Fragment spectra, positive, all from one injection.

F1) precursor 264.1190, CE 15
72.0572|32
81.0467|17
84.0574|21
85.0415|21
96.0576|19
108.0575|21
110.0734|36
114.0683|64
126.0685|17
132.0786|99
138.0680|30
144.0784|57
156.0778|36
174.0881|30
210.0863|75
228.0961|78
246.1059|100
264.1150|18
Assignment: Neutral losses: C5H8O4 to 132.0786, C6H12O6 to 84.0574. No confident formula. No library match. RT = 1.2 min

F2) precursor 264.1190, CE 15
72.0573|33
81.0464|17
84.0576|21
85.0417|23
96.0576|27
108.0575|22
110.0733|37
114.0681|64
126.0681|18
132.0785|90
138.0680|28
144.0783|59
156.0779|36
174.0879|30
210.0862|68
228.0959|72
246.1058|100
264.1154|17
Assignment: Neutral losses: C5H8O4 to 132.0785, C6H12O6 to 84.0576. No confident formula. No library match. RT = 1.2 min

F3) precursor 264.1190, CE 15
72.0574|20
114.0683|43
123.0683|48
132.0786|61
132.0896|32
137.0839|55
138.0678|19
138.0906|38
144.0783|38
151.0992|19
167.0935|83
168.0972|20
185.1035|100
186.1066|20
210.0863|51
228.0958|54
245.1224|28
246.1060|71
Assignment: Neutral losses: C5H8O4 to 132.0786. No confident formula. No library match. RT = 1.3 min

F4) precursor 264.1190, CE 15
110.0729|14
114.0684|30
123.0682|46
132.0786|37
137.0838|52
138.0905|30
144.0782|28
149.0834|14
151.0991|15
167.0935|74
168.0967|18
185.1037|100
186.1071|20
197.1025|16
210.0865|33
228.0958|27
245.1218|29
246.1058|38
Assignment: Neutral losses: C5H8O4 to 132.0786. No confident formula. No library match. RT = 1.3 min

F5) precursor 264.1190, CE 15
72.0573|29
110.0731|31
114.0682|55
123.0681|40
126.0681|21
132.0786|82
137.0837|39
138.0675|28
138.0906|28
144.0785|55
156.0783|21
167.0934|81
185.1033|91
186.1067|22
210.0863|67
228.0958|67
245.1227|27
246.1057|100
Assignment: Neutral losses: C5H8O4 to 132.0786. No confident formula. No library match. RT = 1.4 min

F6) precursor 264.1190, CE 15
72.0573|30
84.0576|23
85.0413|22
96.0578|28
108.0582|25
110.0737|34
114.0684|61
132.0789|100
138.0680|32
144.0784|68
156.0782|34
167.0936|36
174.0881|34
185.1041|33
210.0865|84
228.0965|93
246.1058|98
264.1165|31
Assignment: Neutral losses: C5H8O4 to 132.0789, C6H12O6 to 84.0576. No confident formula. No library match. RT = 1.4 min

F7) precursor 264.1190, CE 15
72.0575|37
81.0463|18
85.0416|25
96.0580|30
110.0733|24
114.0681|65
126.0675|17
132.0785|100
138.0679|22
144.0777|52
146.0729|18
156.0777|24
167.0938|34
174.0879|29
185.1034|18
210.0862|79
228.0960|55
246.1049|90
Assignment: Neutral losses: C5H8O4 to 132.0785. No confident formula. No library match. RT = 1.4 min

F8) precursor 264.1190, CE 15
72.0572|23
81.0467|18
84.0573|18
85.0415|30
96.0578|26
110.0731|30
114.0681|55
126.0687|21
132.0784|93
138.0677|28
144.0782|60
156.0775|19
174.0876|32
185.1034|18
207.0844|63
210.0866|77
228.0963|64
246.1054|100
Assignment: Neutral losses: C5H8O4 to 132.0784, C6H12O6 to 84.0573. No confident formula. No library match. RT = 1.5 min

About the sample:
Acquired on: Waters SYNAPT G2-S
